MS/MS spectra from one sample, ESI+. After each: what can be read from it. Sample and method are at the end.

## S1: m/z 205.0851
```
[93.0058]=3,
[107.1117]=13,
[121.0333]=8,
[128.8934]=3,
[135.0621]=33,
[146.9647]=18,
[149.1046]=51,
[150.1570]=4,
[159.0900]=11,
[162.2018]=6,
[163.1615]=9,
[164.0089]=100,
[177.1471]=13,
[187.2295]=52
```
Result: Tentative composition C12H13O3+. This scan alone may not settle the call. Much of the strong signal is not assigned to this ion. Elutes at 13.6 min.

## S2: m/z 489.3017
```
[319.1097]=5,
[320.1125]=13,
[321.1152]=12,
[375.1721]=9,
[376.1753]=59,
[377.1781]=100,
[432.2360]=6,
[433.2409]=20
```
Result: Tentative composition C29H44O4P+. The selected precursor is its M+2 isotope peak. Elutes at 13.6 min.

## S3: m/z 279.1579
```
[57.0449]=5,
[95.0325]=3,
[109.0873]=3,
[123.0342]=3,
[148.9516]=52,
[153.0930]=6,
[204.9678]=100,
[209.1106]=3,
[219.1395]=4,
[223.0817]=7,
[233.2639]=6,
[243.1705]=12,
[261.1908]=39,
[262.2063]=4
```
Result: The ion is C16H23O4+. This scan alone may not settle the call. Much of the strong signal is not assigned to this ion. Elutes at 14.0 min.

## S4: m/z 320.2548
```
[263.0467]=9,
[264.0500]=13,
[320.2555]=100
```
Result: The ion is C18H35NNaO2+. This ion alone may not settle the call. Elutes at 14.0 min.

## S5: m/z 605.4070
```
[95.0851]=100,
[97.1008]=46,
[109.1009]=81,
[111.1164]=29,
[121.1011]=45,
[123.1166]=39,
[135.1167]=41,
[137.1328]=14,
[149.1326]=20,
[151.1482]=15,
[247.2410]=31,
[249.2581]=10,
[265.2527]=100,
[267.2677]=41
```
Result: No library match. Ranked ion formulas (unconfirmed): C41H53N2O2+ (90% of fragment height). By mass alone: 151.1482 C11H19+, 149.1326 C11H17+, 137.1328 C10H17+, 135.1167 C10H15+, 123.1166 C9H15+, 121.1011 C9H13+, 111.1164 C8H15+, 109.1009 C8H13+, 97.1008 C7H13+, 95.0851 C7H11+. Elutes at 14.1 min.

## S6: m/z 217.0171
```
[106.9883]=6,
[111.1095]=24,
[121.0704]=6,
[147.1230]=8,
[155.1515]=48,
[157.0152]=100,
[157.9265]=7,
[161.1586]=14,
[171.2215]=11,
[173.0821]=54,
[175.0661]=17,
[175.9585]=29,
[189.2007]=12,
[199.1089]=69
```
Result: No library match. No formula scored well. Elutes at 14.3 min.

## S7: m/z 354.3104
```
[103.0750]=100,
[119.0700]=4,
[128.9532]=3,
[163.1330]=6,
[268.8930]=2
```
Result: Reads as siloxane background ion. This scan alone may not settle the call. Elutes at 14.4 min.

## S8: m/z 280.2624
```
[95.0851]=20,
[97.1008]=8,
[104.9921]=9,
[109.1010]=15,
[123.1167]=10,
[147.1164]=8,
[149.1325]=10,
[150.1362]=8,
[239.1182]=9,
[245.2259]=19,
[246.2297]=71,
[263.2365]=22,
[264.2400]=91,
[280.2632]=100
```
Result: Tentative composition C18H34NO+. Elutes at 14.6 min.

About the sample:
Organism: Homo sapiens
MS platform: LTQ Orbitrap Velos
Preparation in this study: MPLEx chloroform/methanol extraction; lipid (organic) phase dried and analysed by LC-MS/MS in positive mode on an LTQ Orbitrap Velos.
Treatment: MERS-CoV delta4b mutant infection
Time: 3 hours
Method: lipidomics, positive mode
Material: Calu-3 2B4 cells
Data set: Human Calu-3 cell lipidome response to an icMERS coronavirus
